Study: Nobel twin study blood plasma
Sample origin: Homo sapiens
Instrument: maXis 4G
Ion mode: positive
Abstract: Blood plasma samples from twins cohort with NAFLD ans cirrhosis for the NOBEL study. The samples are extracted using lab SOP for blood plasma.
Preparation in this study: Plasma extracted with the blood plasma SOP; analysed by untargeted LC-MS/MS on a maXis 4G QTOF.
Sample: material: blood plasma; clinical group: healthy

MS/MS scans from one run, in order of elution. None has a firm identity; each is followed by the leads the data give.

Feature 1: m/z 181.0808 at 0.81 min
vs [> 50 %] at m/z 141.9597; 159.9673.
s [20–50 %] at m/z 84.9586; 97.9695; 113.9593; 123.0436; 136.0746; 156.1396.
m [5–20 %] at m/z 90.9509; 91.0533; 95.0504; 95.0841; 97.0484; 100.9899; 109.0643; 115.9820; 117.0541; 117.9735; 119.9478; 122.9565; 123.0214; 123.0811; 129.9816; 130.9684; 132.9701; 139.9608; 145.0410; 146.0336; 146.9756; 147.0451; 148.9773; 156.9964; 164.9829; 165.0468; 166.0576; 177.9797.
No confident formula. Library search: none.

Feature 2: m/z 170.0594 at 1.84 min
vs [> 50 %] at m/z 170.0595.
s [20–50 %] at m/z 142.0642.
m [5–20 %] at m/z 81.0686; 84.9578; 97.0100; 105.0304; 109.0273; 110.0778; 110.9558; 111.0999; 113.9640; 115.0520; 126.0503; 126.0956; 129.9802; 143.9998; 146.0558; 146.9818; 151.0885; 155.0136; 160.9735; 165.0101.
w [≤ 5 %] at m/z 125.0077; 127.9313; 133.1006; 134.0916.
The ion is C11H8NO+. This scan alone may not settle the call.

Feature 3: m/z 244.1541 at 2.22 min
vs [> 50 %] at m/z 146.0604 [C9H8NO+ loss of C3H14O3]; 188.0730.
s [20–50 %] at m/z 85.0276 [C4H5O2+]; 118.0622; 244.1508 [precursor].
m [5–20 %] at m/z 83.0486 [C5H7O+]; 86.0941; 97.0649 [C6H9O+]; 102.0910 [C5H12NO+]; 109.1023; 115.0525; 117.0637; 130.0495 [C5H8NO3+]; 134.0066; 135.0123; 136.9937; 142.0305; 142.0615; 144.0796 [C10H10N+]; 144.9929; 147.0939; 152.9514; 153.1118; 157.9907; 160.9547; 163.9748; 183.9982; 184.0802; 185.0795 [C9H13O4+ loss of C3H9N]; 187.0960 [C9H15O4+ loss of C3H7N]; 193.1426; 198.0780; 198.1493; 199.0872; 226.0998; 227.1652.
Tentative composition C12H22NO4+.

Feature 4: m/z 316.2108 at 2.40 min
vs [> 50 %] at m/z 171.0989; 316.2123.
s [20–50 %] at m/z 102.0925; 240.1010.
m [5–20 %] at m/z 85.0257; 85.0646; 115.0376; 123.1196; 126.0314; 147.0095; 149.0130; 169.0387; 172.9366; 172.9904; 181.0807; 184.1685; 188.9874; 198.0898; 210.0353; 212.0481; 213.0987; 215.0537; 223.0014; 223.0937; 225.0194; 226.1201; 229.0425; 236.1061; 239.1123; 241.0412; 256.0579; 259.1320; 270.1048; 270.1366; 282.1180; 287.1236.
Tentative composition C16H30NO5+. This scan alone may not settle the call. Much of the strong signal is not assigned to this ion.

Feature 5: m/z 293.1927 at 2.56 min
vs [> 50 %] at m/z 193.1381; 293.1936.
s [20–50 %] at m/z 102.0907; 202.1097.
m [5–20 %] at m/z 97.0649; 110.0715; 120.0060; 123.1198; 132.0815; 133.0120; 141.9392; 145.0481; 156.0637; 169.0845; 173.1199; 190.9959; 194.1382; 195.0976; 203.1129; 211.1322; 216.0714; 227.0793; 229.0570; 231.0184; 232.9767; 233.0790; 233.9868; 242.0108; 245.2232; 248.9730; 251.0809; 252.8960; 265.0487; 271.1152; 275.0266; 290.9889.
Small ions: 102.0907 C5H12NO+, 97.0649 C6H9O+. No confident formula. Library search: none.

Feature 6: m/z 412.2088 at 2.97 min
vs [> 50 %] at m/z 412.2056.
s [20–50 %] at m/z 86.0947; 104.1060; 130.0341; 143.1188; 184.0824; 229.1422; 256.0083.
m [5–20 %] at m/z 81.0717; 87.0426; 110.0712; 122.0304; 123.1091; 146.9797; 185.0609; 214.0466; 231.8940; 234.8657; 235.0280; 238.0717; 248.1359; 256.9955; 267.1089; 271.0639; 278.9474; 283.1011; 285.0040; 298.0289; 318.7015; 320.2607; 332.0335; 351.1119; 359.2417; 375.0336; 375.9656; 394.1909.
Tentative composition C17H35NO8P+. This scan alone may not settle the call.

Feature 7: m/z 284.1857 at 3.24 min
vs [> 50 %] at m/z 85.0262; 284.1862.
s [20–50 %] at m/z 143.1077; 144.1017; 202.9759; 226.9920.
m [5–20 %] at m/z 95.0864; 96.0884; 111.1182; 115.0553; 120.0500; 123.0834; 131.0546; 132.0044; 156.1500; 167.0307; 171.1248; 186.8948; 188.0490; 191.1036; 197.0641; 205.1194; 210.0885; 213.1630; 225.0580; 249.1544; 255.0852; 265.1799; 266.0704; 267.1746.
Tentative composition C15H26NO4+. This scan alone may not settle the call. Much of the strong signal is not assigned to this ion.

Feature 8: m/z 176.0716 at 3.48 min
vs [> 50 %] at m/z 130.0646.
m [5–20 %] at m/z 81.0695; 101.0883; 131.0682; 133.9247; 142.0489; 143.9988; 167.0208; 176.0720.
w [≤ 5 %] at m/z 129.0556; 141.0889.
Losses from the precursor: CH2O2 to 130.0646. Small ions: 130.0646 C9H8N+, 81.0695 C6H9+. Commonly read as 130.0646 (indole methylene), though other structures fit. No confident formula. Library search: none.

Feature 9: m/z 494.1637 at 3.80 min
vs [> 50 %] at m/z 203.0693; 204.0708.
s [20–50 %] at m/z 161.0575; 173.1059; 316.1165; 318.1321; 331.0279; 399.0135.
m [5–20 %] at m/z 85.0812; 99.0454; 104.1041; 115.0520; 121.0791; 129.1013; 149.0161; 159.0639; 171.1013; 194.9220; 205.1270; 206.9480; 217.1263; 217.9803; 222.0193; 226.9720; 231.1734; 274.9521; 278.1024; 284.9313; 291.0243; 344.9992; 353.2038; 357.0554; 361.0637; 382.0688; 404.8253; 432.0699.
Losses from the precursor: C6H8O6 to 318.1321. Small ions: 171.1013 C9H15O3+. No confident formula. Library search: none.

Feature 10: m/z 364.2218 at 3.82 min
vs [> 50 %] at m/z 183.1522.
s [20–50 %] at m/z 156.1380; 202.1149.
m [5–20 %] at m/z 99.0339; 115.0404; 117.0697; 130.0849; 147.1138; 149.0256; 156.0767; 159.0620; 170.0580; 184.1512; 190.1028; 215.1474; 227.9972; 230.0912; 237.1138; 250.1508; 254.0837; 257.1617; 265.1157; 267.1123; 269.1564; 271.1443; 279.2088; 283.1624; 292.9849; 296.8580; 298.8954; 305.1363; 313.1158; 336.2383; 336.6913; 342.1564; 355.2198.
Small ions: 156.1380 C9H18NO+, 156.0767 C6H10N3O2+, 117.0697 C9H9+. No confident formula. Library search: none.

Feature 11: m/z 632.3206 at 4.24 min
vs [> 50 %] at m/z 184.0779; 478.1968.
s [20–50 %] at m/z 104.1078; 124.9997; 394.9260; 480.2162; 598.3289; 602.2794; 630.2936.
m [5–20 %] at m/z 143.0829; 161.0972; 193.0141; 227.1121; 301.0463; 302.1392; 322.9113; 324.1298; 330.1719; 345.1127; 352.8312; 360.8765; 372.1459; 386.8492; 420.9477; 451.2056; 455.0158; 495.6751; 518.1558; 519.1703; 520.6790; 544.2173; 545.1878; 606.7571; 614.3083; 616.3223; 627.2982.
Tentative composition C30H51NO11P+. This scan alone may not settle the call. Much of the strong signal is not assigned to this ion.

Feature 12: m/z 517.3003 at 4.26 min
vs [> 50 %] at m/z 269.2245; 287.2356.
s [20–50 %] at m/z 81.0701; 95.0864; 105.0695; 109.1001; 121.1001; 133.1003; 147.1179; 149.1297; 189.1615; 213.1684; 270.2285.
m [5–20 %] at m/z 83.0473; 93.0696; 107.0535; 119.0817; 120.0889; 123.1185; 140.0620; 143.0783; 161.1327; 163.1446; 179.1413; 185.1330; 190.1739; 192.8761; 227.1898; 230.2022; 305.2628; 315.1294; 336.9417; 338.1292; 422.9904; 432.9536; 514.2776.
The ion is C26H45O10+.

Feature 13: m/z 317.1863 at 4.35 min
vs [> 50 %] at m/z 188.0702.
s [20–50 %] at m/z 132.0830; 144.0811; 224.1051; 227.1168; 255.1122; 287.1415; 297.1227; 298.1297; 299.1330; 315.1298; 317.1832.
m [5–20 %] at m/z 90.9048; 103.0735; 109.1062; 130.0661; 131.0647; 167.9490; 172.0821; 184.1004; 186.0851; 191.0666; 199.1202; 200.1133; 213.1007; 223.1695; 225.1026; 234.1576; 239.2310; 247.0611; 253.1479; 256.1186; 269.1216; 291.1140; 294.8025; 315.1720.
Tentative composition C18H25N2O3+. This scan alone may not settle the call. Much of the strong signal is not assigned to this ion.

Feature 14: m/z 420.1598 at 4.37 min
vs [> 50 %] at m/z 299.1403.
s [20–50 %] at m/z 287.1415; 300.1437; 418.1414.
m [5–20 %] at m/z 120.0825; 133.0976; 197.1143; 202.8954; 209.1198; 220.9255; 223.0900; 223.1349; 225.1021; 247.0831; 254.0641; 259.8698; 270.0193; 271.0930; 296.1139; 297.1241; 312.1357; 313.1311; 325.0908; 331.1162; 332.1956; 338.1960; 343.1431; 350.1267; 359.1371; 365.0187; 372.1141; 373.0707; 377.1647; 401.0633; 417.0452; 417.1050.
Tentative composition C20H26N3O5S+. This scan alone may not settle the call.

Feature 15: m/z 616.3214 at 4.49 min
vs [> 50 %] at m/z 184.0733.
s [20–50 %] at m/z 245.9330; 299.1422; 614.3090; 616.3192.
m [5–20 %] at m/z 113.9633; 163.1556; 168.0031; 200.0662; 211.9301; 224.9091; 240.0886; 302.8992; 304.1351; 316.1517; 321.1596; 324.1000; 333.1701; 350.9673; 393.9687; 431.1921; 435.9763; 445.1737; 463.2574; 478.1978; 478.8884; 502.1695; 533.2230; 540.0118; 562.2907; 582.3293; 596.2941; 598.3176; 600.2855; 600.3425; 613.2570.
Tentative composition C28H52NNaO10P+. This ion alone may not settle the call.

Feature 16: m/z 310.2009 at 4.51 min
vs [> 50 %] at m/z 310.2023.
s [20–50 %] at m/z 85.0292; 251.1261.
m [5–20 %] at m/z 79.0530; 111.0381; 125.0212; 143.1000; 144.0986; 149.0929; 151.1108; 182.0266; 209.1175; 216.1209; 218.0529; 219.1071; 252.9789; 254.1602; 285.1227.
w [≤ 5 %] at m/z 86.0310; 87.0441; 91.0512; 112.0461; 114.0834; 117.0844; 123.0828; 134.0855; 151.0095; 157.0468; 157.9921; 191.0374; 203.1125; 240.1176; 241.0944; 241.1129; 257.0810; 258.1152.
Losses from the precursor: C3H9N to 251.1261. Small ions: 151.1108 C10H15O+, 87.0441 C4H7O2+. No confident formula. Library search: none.
